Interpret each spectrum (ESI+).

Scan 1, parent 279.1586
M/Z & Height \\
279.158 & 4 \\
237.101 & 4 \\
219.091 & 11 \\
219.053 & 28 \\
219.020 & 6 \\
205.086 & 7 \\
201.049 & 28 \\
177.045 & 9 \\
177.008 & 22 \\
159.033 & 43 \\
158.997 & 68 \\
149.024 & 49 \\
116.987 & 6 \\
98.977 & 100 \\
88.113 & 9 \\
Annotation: Likely calcium adduct ion: CaC10H27N2O4+. Retention 590 s.

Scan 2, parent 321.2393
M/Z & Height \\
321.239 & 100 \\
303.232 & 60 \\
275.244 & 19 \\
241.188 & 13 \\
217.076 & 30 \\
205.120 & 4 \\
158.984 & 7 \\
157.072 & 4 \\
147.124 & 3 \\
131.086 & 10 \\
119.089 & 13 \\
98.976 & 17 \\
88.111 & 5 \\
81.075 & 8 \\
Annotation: Neutral losses: H2O to 303.232. By mass alone: 147.124 C5H15N4O+, 131.086 C10H11+. Retention 593 s.

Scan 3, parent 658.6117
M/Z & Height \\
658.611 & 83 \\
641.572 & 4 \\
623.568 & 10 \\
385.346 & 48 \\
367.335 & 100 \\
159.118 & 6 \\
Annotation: Ion C43H80NO3+, likely [M+NH4]+ of C43H76O3; structure open. Retention 608 s.

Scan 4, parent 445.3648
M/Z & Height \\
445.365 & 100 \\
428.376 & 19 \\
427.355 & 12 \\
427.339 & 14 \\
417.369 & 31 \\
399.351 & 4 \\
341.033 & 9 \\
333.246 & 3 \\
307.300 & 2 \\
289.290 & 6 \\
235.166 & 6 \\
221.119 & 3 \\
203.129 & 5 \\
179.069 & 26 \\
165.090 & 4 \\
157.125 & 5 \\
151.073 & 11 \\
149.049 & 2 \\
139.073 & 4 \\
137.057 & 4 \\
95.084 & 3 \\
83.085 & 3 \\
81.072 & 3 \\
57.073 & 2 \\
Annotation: Ion formula probably C29H49O3+. The call may need more than this one scan. Retention 611 s.

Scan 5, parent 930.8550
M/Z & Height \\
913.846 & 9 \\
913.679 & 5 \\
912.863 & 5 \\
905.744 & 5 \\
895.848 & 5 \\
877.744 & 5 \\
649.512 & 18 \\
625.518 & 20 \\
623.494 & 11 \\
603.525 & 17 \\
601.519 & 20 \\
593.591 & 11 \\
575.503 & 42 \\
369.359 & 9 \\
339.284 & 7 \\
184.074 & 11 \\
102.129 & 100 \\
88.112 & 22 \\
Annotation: By mass alone: 102.129 C6H16N+, 88.112 C5H14N+. Retention 614 s.

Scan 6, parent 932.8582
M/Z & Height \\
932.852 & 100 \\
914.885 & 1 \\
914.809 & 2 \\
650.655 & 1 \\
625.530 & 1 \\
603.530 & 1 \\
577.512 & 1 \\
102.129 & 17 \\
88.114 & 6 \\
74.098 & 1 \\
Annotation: By mass alone: 102.129 C6H16N+, 88.114 C5H14N+, 74.098 C4H12N+. Retention 627 s.

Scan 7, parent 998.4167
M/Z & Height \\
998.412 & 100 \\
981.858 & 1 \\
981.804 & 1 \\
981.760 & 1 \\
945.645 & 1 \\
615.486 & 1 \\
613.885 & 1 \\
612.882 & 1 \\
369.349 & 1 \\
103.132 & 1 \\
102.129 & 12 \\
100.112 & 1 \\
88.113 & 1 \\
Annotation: By mass alone: 102.129 C6H16N+, 100.112 C6H14N+. Retention 630 s.

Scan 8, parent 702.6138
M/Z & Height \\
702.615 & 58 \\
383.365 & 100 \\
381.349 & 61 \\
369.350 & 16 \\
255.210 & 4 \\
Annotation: Tentatively SE 28:1/20:5, CCC=CCC=CCC=CCC=CCC=CCCCC(=O)OC1CCC2(C)C(=CCC3C2CCC2(C)C(C(C)CCC(C)C(C)C)CCC32)C1 or a related isomer (C48H76O2, [M+NH4]+). Retention 635 s.
Peaks: m/z 255.210 C19H27+ | m/z 369.350 C27H45+ | m/z 381.349 C28H45+ | m/z 383.365 C28H47+ | m/z 702.615 C48H80NO2+ (precursor)
Structure candidates for C48H76O2 [M+NH4]+, most likely first: 0.56 SE 28:1/20:5, CCC=CCC=CCC=CCC=CCC=CCCCC(=O)OC1CCC2(C)C(=CCC3C2CCC2(C)C(C(C)CCC(C)C(C)C)CCC32)C1 | 0.44 none of these

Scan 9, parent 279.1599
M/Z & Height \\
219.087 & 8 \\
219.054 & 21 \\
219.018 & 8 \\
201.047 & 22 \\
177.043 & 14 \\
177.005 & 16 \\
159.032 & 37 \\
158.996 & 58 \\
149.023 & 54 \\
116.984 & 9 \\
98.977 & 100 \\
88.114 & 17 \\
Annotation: Likely calcium adduct ion: CaC10H27N2O4+. Retention 672 s.

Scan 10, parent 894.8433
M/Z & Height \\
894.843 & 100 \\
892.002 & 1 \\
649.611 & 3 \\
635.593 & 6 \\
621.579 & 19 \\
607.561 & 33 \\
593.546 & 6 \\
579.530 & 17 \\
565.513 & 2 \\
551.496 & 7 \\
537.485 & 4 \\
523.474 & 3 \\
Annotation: Ion formula C56H112NO6+; adduct and structure open. Retention 673 s.

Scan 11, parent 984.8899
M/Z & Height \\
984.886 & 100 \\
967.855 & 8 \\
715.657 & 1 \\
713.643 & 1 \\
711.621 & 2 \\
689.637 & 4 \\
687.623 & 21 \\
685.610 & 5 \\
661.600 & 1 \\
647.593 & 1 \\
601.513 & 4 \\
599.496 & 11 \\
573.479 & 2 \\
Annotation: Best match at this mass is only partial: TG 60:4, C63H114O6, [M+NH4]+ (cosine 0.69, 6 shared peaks). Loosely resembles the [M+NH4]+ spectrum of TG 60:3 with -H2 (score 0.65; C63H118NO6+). Retention 673 s.

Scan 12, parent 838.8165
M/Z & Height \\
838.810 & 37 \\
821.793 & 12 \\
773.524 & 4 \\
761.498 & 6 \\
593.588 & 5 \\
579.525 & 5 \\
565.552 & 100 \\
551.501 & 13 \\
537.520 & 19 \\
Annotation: Neutral losses: NH3 to 821.793. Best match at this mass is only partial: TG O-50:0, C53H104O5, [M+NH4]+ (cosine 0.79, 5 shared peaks). Retention 675 s.

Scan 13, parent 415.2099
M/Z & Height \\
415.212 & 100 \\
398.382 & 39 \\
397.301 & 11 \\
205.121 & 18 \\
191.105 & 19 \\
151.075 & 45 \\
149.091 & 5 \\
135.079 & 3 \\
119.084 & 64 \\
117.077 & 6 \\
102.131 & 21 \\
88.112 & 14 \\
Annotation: By mass alone: 149.091 C5H13N2O3+, 88.112 C5H14N+. Retention 677 s.

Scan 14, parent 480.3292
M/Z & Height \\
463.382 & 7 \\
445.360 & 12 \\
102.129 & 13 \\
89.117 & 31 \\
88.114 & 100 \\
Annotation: By mass alone: 102.129 C6H16N+, 88.114 C5H14N+. Retention 680 s.

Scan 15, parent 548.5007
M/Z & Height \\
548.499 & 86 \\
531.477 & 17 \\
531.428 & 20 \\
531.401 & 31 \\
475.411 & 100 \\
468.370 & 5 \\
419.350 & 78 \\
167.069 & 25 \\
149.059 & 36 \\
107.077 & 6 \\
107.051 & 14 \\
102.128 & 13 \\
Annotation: Neutral losses: NH3 to 531.477. By mass alone: 102.128 C6H16N+. Retention 687 s.

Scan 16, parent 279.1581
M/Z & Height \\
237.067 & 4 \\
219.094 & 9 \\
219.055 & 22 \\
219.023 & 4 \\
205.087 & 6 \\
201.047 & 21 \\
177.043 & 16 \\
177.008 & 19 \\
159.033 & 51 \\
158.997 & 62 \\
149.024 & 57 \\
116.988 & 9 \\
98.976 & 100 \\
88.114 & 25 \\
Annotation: Likely calcium adduct ion: CaC10H27N2O4+. Retention 692 s.

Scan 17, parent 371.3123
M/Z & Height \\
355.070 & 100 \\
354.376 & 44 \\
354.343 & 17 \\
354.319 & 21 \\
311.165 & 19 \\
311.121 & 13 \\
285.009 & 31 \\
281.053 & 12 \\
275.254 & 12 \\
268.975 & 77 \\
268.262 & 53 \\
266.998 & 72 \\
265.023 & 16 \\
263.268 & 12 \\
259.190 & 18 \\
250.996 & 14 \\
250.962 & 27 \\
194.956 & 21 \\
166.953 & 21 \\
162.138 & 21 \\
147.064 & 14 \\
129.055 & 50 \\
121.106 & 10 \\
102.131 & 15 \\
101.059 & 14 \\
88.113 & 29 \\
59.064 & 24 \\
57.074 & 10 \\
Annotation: By mass alone: 88.113 C5H14N+. Retention 698 s.

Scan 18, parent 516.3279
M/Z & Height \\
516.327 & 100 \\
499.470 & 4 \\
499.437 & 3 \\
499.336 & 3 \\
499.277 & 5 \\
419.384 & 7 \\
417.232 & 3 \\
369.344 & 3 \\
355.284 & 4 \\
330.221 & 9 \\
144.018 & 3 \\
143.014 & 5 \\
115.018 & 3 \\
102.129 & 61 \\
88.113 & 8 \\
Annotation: By mass alone: 102.129 C6H16N+, 88.113 C5H14N+. Retention 703 s.

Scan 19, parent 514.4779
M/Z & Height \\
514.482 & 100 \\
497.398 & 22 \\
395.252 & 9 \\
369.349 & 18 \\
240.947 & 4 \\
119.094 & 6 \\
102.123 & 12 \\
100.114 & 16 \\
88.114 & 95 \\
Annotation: By mass alone: 88.114 C5H14N+. Tentative formulas, best first: C31H64NO4+ (33% of fragment height). Retention 706 s.

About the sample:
Organism or sample type: Rattus norvegicus
Sample: method: reversed phase LC-QTOF; time: 52 weeks of diet; treatment: caloric restriction 40%; genotype: high capacity runner; material: plasma; feeding state: Fast
Title: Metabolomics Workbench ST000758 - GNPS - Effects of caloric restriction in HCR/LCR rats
